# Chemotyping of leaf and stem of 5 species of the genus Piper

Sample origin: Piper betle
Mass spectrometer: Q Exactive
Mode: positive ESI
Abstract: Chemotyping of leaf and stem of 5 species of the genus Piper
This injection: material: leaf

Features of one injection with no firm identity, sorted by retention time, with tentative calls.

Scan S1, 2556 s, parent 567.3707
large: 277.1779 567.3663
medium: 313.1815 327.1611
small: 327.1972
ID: Ion C30H56NaO6S+, likely [M+Na]+ of C30H56O6S; structure open. Another ion of the same compound would help confirm this.
Peaks: 277.1779 C15H26NaO3+ | 313.1815 C15H30NaO3S+ | 327.1611 C15H28NaO4S+ | 327.1972 C16H32NaO3S+ | 567.3663 precursor

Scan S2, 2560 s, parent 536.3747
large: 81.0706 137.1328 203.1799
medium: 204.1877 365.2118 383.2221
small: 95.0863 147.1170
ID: Best ion formula, uncertain: C34H50NO4+.
Peaks: 81.0706 C6H9+ | 95.0863 C7H11+ | 137.1328 C10H17+ | 147.1170 C11H15+ | 203.1799 C15H23+ | 204.1877 C15H24+• | 365.2118 C24H29O3+ | 383.2221 C24H31O4+

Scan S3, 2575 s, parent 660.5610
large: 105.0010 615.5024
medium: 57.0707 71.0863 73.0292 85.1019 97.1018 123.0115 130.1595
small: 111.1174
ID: Best ion formula, uncertain: C38H78NO5S+.
Peaks: 57.0707 C4H9+ | 71.0863 C5H11+ | 73.0292 C3H5O2+ | 85.1019 C6H13+ | 97.1018 C7H13+ | 105.0010 C3H5O2S+ | 111.1174 C8H15+ | 123.0115 C3H7O3S+ | 615.5024 C36H71O5S+ (C2H7N lost)

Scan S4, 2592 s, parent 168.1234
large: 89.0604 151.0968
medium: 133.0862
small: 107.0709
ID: [M+NH4]+ of C6H14O4, probably Triethylene glycol, OCCOCCOCCO.
Peaks: 89.0604 C4H9O2+ (C2H9NO2 lost) | 107.0709 C4H11O3+ (C2H7NO lost) | 133.0862 C6H13O3+ (H2O + NH3 lost) | 151.0968 C6H15O4+ (NH3 lost)
Possible structures for C6H14O4 [M+NH4]+ (probability): Triethylene glycol, OCCOCCOCCO 0.81 | something else 0.19

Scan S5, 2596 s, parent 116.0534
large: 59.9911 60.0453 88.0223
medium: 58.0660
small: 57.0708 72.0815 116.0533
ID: Composition C5H10NS+; not identified further.
Peaks: 57.0708 C4H9+ (CHNS lost) | 58.0660 C3H8N+ (C2H2S lost) | 59.9911 CH2NS+ (C4H8 lost) | 72.0815 C4H10N+ (CS lost) | 88.0223 C3H6NS+ (C2H4 lost) | 116.0533 precursor

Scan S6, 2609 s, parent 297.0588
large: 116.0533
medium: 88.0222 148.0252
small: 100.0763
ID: Best ion formula, uncertain: C9H17N2O5S2+. A better scan would help confirm this.
Peaks: 88.0222 C3H6NS+ | 100.0763 C5H10NO+ | 116.0533 C5H10NS+

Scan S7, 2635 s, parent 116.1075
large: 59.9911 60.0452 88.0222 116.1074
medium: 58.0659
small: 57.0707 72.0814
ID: Composition C6H14NO+; not identified further.

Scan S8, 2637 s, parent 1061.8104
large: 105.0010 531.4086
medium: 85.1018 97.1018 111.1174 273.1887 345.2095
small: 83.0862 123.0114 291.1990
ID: Best ion formula, uncertain: C60H117O10S2+.
Peaks: 83.0862 C6H11+ | 85.1018 C6H13+ | 97.1018 C7H13+ | 105.0010 C3H5O2S+ | 111.1174 C8H15+ | 123.0114 C3H7O3S+ | 273.1887 C15H29O2S+ | 291.1990 C15H31O3S+ | 345.2095 C18H33O4S+

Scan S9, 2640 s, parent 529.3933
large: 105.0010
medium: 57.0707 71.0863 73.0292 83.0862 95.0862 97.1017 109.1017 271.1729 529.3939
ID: Tentative formulas, best first: C30H57O5S+ 0.86. Top candidate: [M+H]+ of C30H56O5S. Assuming C30H57O5S+: fragment formulas: 271.1729 C15H27O2S+, 109.1017 C8H13+, 105.0010 C3H5O2S+, 97.1017 C7H13+, 95.0862 C7H11+, 83.0862 C6H11+, 73.0292 C3H5O2+, 71.0863 C5H11+, 57.0707 C4H9+.

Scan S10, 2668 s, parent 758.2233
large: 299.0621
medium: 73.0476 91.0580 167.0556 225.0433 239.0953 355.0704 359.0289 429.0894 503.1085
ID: Reads as siloxane background ion.
